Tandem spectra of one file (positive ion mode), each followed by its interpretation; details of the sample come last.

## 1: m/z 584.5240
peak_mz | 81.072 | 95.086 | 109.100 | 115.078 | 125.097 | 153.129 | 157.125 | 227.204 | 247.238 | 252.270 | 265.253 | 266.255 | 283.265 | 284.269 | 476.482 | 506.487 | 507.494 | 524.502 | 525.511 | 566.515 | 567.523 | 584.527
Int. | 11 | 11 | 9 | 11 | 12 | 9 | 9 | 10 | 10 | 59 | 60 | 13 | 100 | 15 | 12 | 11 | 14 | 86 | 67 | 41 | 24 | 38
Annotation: Tentative composition C35H70NO5+. Elutes at 9.7 min.

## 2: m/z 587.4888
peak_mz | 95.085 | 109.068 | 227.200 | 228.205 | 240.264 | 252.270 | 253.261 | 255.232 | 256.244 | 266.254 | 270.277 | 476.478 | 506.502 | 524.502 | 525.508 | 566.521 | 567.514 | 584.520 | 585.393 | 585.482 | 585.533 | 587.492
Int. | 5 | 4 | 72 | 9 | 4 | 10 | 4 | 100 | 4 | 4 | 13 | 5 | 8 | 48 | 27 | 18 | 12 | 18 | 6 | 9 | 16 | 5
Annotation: C34H67O7+; most likely C34H66O7 as [M+H]+. No structure assigned. Elutes at 9.7 min.

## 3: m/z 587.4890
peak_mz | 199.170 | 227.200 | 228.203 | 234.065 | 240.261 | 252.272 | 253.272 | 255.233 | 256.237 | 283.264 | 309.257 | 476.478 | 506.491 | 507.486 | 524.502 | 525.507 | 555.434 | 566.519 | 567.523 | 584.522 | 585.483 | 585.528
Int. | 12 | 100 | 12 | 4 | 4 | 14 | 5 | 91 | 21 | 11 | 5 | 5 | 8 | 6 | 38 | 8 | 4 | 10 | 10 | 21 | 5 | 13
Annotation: C34H67O7+; most likely C34H66O7 as [M+H]+. No structure assigned. Elutes at 9.7 min.
Ranked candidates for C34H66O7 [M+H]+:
- CCCCCCCCCCCCCC(=O)OCCOCCOCCOCCOC(=O)CCCCCCCCCCC (in silico) (20%)
- something else (80%)
Peak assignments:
- 199.170 C12H23O2+
- 227.200 C14H27O2+
- 255.233 C16H31O2+
- 283.264 C18H35O2+
- 309.257 C23H33+

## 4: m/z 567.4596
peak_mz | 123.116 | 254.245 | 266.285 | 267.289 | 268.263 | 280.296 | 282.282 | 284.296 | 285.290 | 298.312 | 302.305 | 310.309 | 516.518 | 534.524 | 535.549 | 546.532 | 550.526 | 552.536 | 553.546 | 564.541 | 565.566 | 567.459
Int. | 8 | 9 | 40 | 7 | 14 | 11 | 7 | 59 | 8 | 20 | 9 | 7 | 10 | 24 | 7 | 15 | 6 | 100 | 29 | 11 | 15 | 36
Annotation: By mass alone: 123.116 C9H15+. Formula: undetermined. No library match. Elutes at 9.7 min.

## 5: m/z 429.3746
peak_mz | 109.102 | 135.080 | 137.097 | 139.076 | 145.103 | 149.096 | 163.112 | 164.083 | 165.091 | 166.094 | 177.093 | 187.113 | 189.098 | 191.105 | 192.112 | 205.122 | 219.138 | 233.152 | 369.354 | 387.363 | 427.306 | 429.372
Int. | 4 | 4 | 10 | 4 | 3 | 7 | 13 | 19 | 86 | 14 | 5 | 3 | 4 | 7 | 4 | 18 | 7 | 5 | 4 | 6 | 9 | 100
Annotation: Tentative composition C29H49O2+. Elutes at 9.7 min.
Ranked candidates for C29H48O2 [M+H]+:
- C=C(C)CCCC(C)CCCC(C)CCCC1(C)CCc2c(C)c(O)c(C)c(C)c2O1 (24%)
- something else (76%)
Peak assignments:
- 109.102 C8H13+
- 135.080 C9H11O+
- 137.097 C9H13O+
- 139.076 C8H11O2+
- 149.096 C10H13O+
- 163.112 C11H15O+
- 164.083 C10H12O2+•
- 165.091 C10H13O2+
- 205.122 C13H17O2+
- 219.138 C14H19O2+
- 387.363 C27H47O+ loss of C2H2O
- 429.372 C29H49O2+ precursor

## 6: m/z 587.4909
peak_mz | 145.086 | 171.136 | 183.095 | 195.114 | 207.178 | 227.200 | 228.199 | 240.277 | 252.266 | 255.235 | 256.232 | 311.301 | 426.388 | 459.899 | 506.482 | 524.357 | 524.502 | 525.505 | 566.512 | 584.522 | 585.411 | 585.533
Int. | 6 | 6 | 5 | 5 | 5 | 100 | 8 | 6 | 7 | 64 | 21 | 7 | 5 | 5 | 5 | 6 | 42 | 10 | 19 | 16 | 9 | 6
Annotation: Tentative composition C34H67O7+. This scan alone may not settle the call. Much of the strong signal is not assigned to this ion. Elutes at 9.7 min.

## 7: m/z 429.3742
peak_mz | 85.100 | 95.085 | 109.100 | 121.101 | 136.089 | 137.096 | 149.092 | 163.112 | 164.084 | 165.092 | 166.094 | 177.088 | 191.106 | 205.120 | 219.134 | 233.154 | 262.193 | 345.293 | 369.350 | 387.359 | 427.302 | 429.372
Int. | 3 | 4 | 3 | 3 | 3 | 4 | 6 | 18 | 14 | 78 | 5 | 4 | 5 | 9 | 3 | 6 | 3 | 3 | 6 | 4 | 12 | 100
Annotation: Tentative composition C29H49O2+. Elutes at 9.7 min.

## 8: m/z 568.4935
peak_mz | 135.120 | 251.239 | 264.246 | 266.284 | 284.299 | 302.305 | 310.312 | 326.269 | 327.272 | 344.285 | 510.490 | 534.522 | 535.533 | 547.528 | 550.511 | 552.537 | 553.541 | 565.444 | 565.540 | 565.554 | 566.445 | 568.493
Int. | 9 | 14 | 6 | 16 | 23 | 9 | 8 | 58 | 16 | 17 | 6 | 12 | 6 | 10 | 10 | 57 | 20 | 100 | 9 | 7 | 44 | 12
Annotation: C34H66NO5+; most likely C34H65NO5 as [M+H]+. No structure assigned. Much of the strong signal is not assigned to this ion. Elutes at 9.8 min.

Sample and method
Organism: Homo sapiens
Acquired on: maXis impact HD
Material: stool (fecal swab)
Method: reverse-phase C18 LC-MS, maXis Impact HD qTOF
Extract: 90% ethanol-water
Study: American Gut Phase 1 - Metabolomics
Keywords: human, stool, fecal, metabolome
MassIVE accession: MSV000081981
